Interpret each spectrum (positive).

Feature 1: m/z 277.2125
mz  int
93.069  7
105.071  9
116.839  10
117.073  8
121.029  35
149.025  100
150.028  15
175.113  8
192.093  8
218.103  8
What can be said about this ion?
No confident formula. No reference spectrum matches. Elutes at 7.6 min.

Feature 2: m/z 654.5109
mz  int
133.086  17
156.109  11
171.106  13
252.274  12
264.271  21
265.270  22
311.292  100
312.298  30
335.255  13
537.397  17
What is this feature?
Tentative composition C34H72NO10+. This scan alone may not settle the call. Elutes at 9.6 min.

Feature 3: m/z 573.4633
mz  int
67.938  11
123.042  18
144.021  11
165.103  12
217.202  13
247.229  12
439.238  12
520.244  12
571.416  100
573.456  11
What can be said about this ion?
No confident formula. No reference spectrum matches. Elutes at 9.7 min.

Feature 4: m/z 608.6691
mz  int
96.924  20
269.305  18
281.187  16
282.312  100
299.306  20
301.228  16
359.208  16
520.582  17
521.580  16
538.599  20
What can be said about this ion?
Tentative composition C41H86NO+. This scan alone may not settle the call. Some main peaks are unassigned, so the spectrum may be mixed. Elutes at 11.0 min.

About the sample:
Species: Mus musculus
Mass spectrometer: maXis
Genotype: germ free
Sex: female
Extract: ethanol-water (9:1)
Health: healthy
Method: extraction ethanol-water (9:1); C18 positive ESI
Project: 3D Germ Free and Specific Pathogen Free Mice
Tags: mouse
